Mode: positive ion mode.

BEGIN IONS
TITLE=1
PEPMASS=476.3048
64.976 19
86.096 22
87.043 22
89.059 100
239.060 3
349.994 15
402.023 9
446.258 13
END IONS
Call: Tentative composition C20H46NO11+. Estimated probability 0.74. Elutes at 236 s.
Peak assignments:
- 87.043: C4H7O2+
- 89.059: C4H9O2+
- 446.258: C18H40NO11+ loss of C2H6

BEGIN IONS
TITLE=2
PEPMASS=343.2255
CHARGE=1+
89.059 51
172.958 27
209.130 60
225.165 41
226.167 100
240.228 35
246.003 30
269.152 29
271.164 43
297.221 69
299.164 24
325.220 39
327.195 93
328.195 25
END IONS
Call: Tentative composition C22H31O3+. Some main peaks are unassigned, so the spectrum may be mixed. Elutes at 237 s.

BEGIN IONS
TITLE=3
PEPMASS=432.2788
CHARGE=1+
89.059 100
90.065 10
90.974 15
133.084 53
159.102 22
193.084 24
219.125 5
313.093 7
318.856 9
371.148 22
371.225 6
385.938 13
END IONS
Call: Tentatively Nonaethylene glycol, OCCOCCOCCOCCOCCOCCOCCOCCOCCO or a related isomer (C18H38O10, [M+NH4]+). Elutes at 237 s.

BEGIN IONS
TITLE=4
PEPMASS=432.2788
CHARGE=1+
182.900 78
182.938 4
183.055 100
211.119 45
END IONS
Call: Tentative composition C18H42NO10+. A better scan would help confirm this. Some main peaks are unassigned, so the spectrum may be mixed. Elutes at 236 s.

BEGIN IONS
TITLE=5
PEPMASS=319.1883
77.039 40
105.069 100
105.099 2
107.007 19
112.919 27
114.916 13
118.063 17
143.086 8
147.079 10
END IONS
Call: Fragments with one fitting formula: 105.069 C8H9+, 77.039 C6H5+. Ranked ion formulas (unconfirmed): C19H27O4+ 0.16. Elutes at 238 s.

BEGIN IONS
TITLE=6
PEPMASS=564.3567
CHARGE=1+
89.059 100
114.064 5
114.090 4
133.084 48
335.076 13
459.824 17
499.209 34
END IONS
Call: [M+NH4]+ of C24H50O13, probably dodecaethylene glycol, OCCOCCOCCOCCOCCOCCOCCOCCOCCOCCOCCOCCO. Some main peaks are unassigned, so the spectrum may be mixed. Elutes at 234 s.

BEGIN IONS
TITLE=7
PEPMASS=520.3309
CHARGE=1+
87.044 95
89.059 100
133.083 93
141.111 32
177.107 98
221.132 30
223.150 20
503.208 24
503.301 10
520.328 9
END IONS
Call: Ion formula C22H50NO12+; adduct and structure open. A better scan would help confirm this. Elutes at 234 s.

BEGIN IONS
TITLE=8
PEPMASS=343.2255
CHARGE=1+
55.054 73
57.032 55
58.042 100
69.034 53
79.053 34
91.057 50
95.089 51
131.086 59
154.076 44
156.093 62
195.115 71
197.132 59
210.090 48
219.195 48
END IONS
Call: Tentative composition C22H31O3+. A better scan would help confirm this. Elutes at 232 s.

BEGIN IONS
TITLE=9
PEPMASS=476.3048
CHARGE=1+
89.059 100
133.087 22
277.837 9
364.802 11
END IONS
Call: [M+NH4]+ of C20H42O11; best candidate, uncertain: decaethylene glycol, OCCOCCOCCOCCOCCOCCOCCOCCOCCOCCO. Class: Organooxygen compounds. Estimated probability 0.65. Elutes at 237 s.
Chance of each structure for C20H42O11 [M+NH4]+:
- decaethylene glycol, OCCOCCOCCOCCOCCOCCOCCOCCOCCOCCO, p=65%
- COC(COCCOCCOCCOCCOCCOCCOCCOCCO)OC, p=5%
- other, p=30%
Peak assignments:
- 89.059: C4H9O2+

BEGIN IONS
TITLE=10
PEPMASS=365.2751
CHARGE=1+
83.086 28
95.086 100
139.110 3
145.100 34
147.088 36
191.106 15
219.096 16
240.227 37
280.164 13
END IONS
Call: Fragments with one fitting formula: 95.086 C7H11+, 83.086 C6H11+. Elutes at 233 s.

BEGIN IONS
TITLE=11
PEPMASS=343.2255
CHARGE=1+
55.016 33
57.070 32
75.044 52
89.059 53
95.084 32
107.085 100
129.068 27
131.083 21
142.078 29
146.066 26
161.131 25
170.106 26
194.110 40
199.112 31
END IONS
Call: Tentative composition C22H31O3+. Estimated probability 0.62. Elutes at 239 s.
Peak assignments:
- 57.070: C4H9+
- 75.044: C3H7O2+
- 107.085: C8H11+
- 142.078: C11H10+•
- 199.112: C14H15O+

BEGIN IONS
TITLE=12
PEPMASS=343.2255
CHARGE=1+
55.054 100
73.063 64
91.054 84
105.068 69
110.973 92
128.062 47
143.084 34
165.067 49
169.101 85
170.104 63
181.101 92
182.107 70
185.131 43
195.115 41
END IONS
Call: Tentative composition C22H31O3+. A better scan would help confirm this. Elutes at 237 s.

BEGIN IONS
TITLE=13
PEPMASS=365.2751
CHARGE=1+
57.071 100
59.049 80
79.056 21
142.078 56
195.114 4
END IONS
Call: Fragments with one fitting formula: 59.049 C3H7O+, 57.071 C4H9+. Elutes at 233 s.

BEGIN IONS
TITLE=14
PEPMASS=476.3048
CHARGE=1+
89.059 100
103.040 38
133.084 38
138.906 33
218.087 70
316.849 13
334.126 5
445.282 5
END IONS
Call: [M+NH4]+ of C20H42O11, probably decaethylene glycol, OCCOCCOCCOCCOCCOCCOCCOCCOCCOCCO. Some main peaks are unassigned, so the spectrum may be mixed. Elutes at 235 s.

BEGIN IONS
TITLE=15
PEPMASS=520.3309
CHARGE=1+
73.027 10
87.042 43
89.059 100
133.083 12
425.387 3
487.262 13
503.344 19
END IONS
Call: [M+NH4]+ of C22H46O12, probably undecaethylene glycol, OCCOCCOCCOCCOCCOCCOCCOCCOCCOCCOCCO. Class: Organooxygen compounds. A better scan would help confirm this. Estimated probability 0.77. Elutes at 234 s.
Chance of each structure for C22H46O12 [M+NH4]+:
- undecaethylene glycol, OCCOCCOCCOCCOCCOCCOCCOCCOCCOCCOCCO, p=77%
- other, p=23%
Peak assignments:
- 89.059: C4H9O2+ from *CCOCCO

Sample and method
Source: Tolypocladium inflatum
Mass spectrometer: 6545 Q-TOF LC/MS
Preparation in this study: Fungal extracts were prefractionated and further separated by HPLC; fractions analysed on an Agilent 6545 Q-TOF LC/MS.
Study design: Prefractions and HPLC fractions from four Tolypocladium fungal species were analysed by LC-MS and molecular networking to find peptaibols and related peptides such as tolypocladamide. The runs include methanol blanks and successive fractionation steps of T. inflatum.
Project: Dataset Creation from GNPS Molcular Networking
